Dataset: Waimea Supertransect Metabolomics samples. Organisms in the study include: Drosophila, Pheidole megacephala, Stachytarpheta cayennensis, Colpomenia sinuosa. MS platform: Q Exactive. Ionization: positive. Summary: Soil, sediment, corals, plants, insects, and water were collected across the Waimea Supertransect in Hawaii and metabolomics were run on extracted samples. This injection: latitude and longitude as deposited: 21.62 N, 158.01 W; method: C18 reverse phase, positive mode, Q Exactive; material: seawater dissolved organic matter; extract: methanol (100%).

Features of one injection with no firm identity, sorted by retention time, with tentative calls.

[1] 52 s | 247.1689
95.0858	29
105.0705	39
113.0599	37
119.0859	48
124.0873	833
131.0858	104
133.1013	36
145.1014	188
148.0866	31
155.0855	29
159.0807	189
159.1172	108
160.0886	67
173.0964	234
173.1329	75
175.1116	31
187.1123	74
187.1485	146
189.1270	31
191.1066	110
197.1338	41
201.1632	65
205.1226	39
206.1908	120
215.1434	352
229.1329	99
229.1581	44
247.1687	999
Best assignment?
Possibly a dimer of the ion at 124.0873. Losses from the precursor: CH4O to 215.1434, C4H8 to 191.1066, C2H4O2 to 187.1485. Low-mass fragments fit 173.1329 C13H17+, 159.1172 C12H15+, 145.1014 C11H13+, 131.0858 C10H11+, 124.0873 C6H10N3+, 119.0859 C9H11+. No confident formula. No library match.

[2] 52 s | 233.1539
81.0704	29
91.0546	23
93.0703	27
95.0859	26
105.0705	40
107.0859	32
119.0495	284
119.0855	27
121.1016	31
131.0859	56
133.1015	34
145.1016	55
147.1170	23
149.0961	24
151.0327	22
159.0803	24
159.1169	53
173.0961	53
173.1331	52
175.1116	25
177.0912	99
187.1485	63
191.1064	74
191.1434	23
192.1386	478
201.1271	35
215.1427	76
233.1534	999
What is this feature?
Composition C15H21O2+; not identified further. (p = 1.00).
Peak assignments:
- 233.1534 C15H21O2+ (precursor)
- 191.1434 C13H19O+
- 187.1485 C14H19+
- 177.0912 C11H13O2+
- 173.1331 C13H17+
- 173.0961 C12H13O+
- 159.1169 C12H15+
- 159.0803 C11H11O+
- 149.0961 C10H13O+
- 147.1170 C11H15+
- 145.1016 C11H13+
- 133.1015 C10H13+
- 131.0859 C10H11+
- 121.1016 C9H13+
- 119.0855 C9H11+
- 119.0495 C8H7O+
- 107.0859 C8H11+
- 105.0705 C8H9+
- 95.0859 C7H11+
- 93.0703 C7H9+
- 91.0546 C7H7+
- 81.0704 C6H9+

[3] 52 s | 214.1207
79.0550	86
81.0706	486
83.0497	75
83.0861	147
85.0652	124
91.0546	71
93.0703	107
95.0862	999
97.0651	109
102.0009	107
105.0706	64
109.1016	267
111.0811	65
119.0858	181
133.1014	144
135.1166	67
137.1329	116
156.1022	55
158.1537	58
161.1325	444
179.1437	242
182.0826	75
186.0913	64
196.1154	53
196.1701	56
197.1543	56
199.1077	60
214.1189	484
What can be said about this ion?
Tentative composition C12H17NNaO+. (p = 0.59).
Peak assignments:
- 214.1189 C12H17NNaO+ (precursor)
- 161.1325 C12H17+
- 137.1329 C10H17+
- 135.1166 C10H15+
- 133.1014 C10H13+
- 119.0858 C9H11+
- 111.0811 C7H11O+
- 109.1016 C8H13+
- 105.0706 C8H9+
- 97.0651 C6H9O+
- 95.0862 C7H11+
- 93.0703 C7H9+
- 91.0546 C7H7+
- 85.0652 C5H9O+
- 83.0861 C6H11+
- 83.0497 C5H7O+
- 81.0706 C6H9+
- 79.0550 C6H7+

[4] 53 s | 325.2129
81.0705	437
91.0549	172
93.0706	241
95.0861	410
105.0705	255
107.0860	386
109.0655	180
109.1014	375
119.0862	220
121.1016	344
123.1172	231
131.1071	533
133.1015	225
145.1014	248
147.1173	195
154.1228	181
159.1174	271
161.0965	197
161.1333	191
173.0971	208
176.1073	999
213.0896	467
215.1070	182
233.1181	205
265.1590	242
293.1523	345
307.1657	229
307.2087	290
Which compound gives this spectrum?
Tentative composition C15H34O5P+. This scan alone may not settle the call. (p = 0.75).
Peak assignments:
- 213.0896 C7H18O5P+
- 161.1333 C12H17+
- 161.0965 C11H13O+
- 159.1174 C12H15+
- 147.1173 C11H15+
- 145.1014 C11H13+
- 133.1015 C10H13+
- 131.1071 C7H15O2+
- 123.1172 C9H15+
- 121.1016 C9H13+
- 119.0862 C9H11+
- 109.1014 C8H13+
- 109.0655 C7H9O+
- 107.0860 C8H11+
- 105.0705 C8H9+
- 95.0861 C7H11+
- 93.0706 C7H9+
- 91.0549 C7H7+
- 81.0705 C6H9+

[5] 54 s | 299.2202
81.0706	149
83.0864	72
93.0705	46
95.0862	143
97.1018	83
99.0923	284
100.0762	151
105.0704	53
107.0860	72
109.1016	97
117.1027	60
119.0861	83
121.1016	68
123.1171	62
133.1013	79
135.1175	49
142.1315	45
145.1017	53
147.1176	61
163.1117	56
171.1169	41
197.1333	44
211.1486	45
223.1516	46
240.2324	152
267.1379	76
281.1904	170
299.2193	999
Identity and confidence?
Low-mass fragments fit 123.1171 C9H15+, 121.1016 C9H13+, 109.1016 C8H13+, 107.0860 C8H11+, 99.0923 C5H11N2+, 97.1018 C7H13+, 95.0862 C7H11+, 93.0705 C7H9+, 83.0864 C6H11+, 81.0706 C6H9+. No confident formula. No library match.

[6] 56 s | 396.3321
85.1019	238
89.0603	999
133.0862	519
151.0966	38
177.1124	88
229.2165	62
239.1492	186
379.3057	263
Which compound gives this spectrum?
[M+NH4]+ of C20H42O6; a weak lead is 2-[2-[2-[2-(2-decoxyethoxy)ethoxy]ethoxy]ethoxy]ethanol, CCCCCCCCCCOCCOCCOCCOCCOCCO or something close to it. Likely class: Organooxygen compounds. (p = 0.51).
Candidates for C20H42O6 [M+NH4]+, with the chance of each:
- 2-[2-[2-[2-(2-decoxyethoxy)ethoxy]ethoxy]ethoxy]ethanol, CCCCCCCCCCOCCOCCOCCOCCOCCO, p=0.51
- CCCCC(C)CCCCOCCOCCOCCOCCOCCO, p=0.06
- CCCCCCC(C)CCOCCOCCOCCOCCOCCO, p=0.05
- CC(C)CCCCCCCOCCOCCOCCOCCOCCO, p=0.04
- CCCCCC(C)CCCOCCOCCOCCOCCOCCO, p=0.04
- other, p=0.30
Peak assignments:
- 379.3057 C20H43O6+
- 239.1492 C10H23O6+
- 177.1124 C8H17O4+
- 133.0862 C6H13O3+
- 89.0603 C4H9O2+
- 85.1019 C6H13+

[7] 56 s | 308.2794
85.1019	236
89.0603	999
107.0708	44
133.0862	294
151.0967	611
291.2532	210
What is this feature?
[M+NH4]+ of C16H34O4; a weak lead is 2-[2-(2-decoxyethoxy)ethoxy]ethanol, CCCCCCCCCCOCCOCCOCCO or something close to it. Likely class: Organooxygen compounds. (p = 0.56).
Candidates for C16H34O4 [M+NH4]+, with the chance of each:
- 2-[2-(2-decoxyethoxy)ethoxy]ethanol, CCCCCCCCCCOCCOCCOCCO, p=0.56
- 2-[2-[2-(8-methylnonoxy)ethoxy]ethoxy]ethanol, CC(C)CCCCCCCOCCOCCOCCO, p=0.11
- other, p=0.33
Peak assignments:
- 291.2532 C16H35O4+
- 151.0967 C6H15O4+
- 107.0708 C4H11O3+
- 85.1019 C6H13+

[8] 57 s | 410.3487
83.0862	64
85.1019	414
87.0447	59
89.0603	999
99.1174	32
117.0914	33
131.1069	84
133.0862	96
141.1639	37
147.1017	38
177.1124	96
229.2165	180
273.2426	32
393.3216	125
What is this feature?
[M+NH4]+ of C21H44O6; a weak lead is 2-[2-[2-[2-(2-undecoxyethoxy)ethoxy]ethoxy]ethoxy]ethanol, CCCCCCCCCCCOCCOCCOCCOCCOCCO or something close to it. Likely class: Organooxygen compounds. (p = 0.51).
Peak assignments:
- 393.3216 C21H45O6+
- 131.1069 C7H15O2+
- 87.0447 C4H7O2+
- 85.1019 C6H13+
- 83.0862 C6H11+

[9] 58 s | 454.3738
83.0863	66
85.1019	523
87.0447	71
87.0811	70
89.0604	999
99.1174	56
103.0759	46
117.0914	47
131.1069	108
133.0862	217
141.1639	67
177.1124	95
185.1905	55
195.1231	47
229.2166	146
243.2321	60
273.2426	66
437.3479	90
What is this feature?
[M+NH4]+ of C23H48O7; a weak lead is CCCCCCCCCCCOCCOCCOCCOCCOCCOCCO or something close to it. (p = 0.51).
Peak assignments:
- 437.3479 C23H49O7+
- 243.2321 C15H31O2+
- 229.2166 C14H29O2+
- 195.1231 C8H19O5+
- 185.1905 C12H25O+
- 177.1124 C8H17O4+
- 141.1639 C10H21+
- 133.0862 C6H13O3+
- 131.1069 C7H15O2+
- 117.0914 C6H13O2+
- 103.0759 C5H11O2+
- 99.1174 C7H15+
- 89.0604 C4H9O2+
- 87.0811 C5H11O+
- 87.0447 C4H7O2+
- 85.1019 C6H13+
- 83.0863 C6H11+

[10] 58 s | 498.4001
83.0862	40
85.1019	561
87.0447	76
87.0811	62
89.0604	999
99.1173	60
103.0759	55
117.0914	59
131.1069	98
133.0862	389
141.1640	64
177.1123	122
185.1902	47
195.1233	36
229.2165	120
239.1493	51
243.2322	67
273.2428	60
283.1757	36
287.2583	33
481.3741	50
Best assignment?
[M+NH4]+ of C25H52O8; a weak lead is CCCCCCCCCCCOCCOCCOCCOCCOCCOCCOCCO or something close to it. Likely class: Organooxygen compounds. (p = 0.51).
Peak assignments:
- 481.3741 C25H53O8+
- 273.2428 C16H33O3+
- 243.2322 C15H31O2+
- 239.1493 C10H23O6+
- 229.2165 C14H29O2+
- 185.1902 C12H25O+
- 177.1123 C8H17O4+
- 141.1640 C10H21+
- 133.0862 C6H13O3+
- 131.1069 C7H15O2+
- 117.0914 C6H13O2+
- 103.0759 C5H11O2+
- 99.1173 C7H15+
- 89.0604 C4H9O2+
- 87.0811 C5H11O+
- 87.0447 C4H7O2+
- 85.1019 C6H13+
- 83.0862 C6H11+

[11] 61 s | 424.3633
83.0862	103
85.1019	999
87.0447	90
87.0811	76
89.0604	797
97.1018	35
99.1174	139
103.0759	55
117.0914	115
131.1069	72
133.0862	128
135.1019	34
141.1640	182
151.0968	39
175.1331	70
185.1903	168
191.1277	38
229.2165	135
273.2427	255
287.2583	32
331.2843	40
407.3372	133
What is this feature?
Likely Laureth-5, CCCCCCCCCCCCOCCOCCOCCOCCOCCO or a close isomer (C22H46O6, [M+NH4]+). Likely class: Organooxygen compounds. (p = 0.71).
Peak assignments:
- 407.3372 C22H47O6+
- 229.2165 C14H29O2+
- 185.1903 C12H25O+
- 175.1331 C9H19O3+
- 141.1640 C10H21+
- 131.1069 C7H15O2+
- 117.0914 C6H13O2+
- 103.0759 C5H11O2+
- 99.1174 C7H15+
- 87.0811 C5H11O+
- 87.0447 C4H7O2+
- 85.1019 C6H13+
- 83.0862 C6H11+

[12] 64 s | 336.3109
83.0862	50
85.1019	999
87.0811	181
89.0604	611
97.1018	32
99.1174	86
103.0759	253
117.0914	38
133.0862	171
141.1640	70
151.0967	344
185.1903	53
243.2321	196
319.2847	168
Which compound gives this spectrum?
[M+NH4]+ of C18H38O4; a weak lead is Triethylene Glycol Monododecyl Ether, CCCCCCCCCCCCOCCOCCOCCO or something close to it. Likely class: Organooxygen compounds. (p = 0.69).
Peak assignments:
- 319.2847 C18H39O4+
- 243.2321 C15H31O2+
- 151.0967 C6H15O4+
- 141.1640 C10H21+
- 103.0759 C5H11O2+
- 99.1174 C7H15+
- 87.0811 C5H11O+
- 85.1019 C6H13+
- 83.0862 C6H11+

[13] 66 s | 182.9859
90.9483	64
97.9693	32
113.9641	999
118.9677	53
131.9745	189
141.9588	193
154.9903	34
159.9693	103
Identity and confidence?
Likely inorganic or metal-containing ion. (p = 0.80)

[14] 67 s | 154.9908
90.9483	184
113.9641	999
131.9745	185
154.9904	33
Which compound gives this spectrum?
Likely inorganic or metal-containing ion. (p = 0.80)

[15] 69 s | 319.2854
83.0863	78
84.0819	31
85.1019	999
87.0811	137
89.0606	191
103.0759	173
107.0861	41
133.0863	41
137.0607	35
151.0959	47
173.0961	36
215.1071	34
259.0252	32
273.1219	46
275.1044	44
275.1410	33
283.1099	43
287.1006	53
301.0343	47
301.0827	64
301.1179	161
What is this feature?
Likely formula C18H38O4 ([M+H]+, ion C18H39O4+). (p = 0.85).
Peak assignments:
- 107.0861 C8H11+
- 103.0759 C5H11O2+
- 87.0811 C5H11O+
- 85.1019 C6H13+
- 83.0863 C6H11+

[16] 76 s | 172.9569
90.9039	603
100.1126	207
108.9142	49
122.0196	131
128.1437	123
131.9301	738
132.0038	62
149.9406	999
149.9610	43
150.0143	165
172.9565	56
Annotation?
Likely inorganic or metal-containing ion. (p = 0.80)

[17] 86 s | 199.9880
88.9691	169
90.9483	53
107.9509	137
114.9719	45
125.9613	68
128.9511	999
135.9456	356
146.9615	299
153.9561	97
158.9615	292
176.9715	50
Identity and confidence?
Likely inorganic or metal-containing ion. (p = 0.80)

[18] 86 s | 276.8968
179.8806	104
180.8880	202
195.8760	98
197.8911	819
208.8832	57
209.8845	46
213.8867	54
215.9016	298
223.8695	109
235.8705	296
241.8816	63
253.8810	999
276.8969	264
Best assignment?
Likely inorganic or metal-containing ion. (p = 0.80)

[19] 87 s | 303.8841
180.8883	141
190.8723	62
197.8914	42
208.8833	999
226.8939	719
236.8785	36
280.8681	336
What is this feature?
Likely inorganic or metal-containing ion. (p = 0.80)
